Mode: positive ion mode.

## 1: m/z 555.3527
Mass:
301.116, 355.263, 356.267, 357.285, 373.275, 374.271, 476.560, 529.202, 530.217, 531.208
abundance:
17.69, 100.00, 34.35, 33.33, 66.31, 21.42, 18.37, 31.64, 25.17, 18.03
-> Best ion formula, uncertain: C30H51O9+. A better scan would help confirm this. Some main peaks are unassigned, so the spectrum may be mixed. It comes off at 4.5 min.

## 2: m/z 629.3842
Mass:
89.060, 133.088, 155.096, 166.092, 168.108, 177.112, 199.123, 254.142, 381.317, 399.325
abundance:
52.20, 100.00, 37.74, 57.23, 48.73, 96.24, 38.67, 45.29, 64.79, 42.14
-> By mass alone: 89.060 C4H9O2+. Commonly read as 89.060 (polyethylene glycol unit), though other structures fit. It comes off at 4.3 min.

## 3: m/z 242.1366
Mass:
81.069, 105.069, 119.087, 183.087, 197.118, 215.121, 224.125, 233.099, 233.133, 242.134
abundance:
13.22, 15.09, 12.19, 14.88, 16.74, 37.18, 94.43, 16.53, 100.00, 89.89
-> Losses from the precursor: H2O to 224.125. It comes off at 4.5 min.

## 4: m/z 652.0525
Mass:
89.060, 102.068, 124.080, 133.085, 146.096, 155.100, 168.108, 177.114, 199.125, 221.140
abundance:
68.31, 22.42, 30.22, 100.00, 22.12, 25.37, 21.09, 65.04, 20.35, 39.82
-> By mass alone: 89.060 C4H9O2+. Commonly read as 89.060 (polyethylene glycol unit), though other structures fit. It comes off at 4.4 min.

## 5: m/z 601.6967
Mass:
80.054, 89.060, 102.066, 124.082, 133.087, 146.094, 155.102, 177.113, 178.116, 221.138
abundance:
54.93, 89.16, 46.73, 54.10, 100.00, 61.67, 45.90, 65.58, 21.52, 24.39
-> By mass alone: 89.060 C4H9O2+. Commonly read as 89.060 (polyethylene glycol unit), though other structures fit. It comes off at 4.3 min.

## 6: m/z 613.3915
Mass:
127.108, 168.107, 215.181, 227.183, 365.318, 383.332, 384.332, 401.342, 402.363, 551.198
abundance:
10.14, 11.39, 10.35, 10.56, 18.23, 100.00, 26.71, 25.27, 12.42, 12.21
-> Composition C33H57O10+; not identified further. A better scan would help confirm this. It comes off at 4.6 min.
Possible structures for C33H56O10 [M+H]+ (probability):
  cholestane-3,7,12,25-tetrol-3-glucuronide, CC(CCCC(C)(C)O)C1CCC2C3C(O)CC4CC(OC5OC(C(=O)O)C(O)C(O)C5O)CCC4(C)C3CC(O)C12C: 0.16
  something else: 0.84
Peaks:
  401.342 = C27H45O2+
  383.332 = C27H43O+
  215.181 = C16H23+

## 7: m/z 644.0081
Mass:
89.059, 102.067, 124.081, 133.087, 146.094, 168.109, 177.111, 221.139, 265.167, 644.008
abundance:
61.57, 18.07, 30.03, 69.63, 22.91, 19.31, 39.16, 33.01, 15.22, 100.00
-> By mass alone: 89.059 C4H9O2+. Commonly read as 89.059 (polyethylene glycol unit), though other structures fit. It comes off at 4.4 min.

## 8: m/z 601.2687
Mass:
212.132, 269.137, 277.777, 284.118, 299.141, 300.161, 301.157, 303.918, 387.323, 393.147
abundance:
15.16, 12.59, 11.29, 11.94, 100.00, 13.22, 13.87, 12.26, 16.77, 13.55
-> Best ion formula, uncertain: C33H37N4O7+. A better scan would help confirm this. It comes off at 4.5 min.
Peaks:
  300.161 = C18H22NO3+
  284.118 = C19H14N3+

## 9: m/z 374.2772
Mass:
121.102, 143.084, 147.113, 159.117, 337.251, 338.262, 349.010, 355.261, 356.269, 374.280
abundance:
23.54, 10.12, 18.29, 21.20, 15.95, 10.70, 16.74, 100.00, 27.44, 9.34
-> Losses from the precursor: H2O to 356.269. By mass alone: 159.117 C12H15+, 121.102 C9H13+. It comes off at 4.4 min.

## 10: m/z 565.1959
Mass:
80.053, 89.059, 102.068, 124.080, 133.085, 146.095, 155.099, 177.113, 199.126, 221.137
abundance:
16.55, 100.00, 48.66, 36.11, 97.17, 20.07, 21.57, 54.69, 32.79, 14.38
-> By mass alone: 89.059 C4H9O2+. Commonly read as 89.059 (polyethylene glycol unit), though other structures fit. It comes off at 4.4 min.

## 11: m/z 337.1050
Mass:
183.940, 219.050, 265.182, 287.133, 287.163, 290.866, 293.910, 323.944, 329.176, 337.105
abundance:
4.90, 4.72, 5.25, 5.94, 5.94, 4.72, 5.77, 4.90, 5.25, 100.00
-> Best ion formula, uncertain: C18H18NaO5+. Another ion of the same compound would help confirm this. It comes off at 4.7 min.

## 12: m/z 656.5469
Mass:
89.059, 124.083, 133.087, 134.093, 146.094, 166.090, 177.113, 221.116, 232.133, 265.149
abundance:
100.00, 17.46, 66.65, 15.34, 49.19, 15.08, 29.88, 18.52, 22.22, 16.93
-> Best ion formula, uncertain: C38H74NO7+. It comes off at 4.4 min.
Peaks:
  232.133 = C14H18NO2+
  221.116 = C13H17O3+

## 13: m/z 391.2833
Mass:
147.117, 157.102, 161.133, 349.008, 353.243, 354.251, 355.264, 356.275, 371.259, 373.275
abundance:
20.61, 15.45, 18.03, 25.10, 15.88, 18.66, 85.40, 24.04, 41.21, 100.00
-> C24H39O4+; most likely C24H38O4 as [M+H]+. No structure assigned. Class: Steroids and steroid derivatives. It comes off at 4.5 min.
Peaks:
  373.275 = C24H37O3+ (H2O lost)
  355.264 = C24H35O2+ (2 H2O lost)
  161.133 = C12H17+
  157.102 = C12H13+
  147.117 = C11H15+

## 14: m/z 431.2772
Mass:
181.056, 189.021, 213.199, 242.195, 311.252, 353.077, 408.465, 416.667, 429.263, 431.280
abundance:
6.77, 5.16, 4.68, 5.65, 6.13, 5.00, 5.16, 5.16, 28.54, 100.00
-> Best ion formula, uncertain: C24H40NaO5+. A better scan would help confirm this. It comes off at 4.5 min.

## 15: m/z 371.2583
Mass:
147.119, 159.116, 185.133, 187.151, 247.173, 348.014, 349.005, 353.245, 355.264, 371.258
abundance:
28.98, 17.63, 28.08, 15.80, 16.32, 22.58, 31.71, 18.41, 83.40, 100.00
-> Composition C24H35O3+; not identified further. It comes off at 4.5 min.

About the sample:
Organism or sample type: Homo sapiens
Mass spectrometer: impact
Method: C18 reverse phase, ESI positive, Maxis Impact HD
Material: feces
Clinical group: healthy
Time: day 2
Extract: ethanol-water (9:1)
Study: Malawi Legume Study
MassIVE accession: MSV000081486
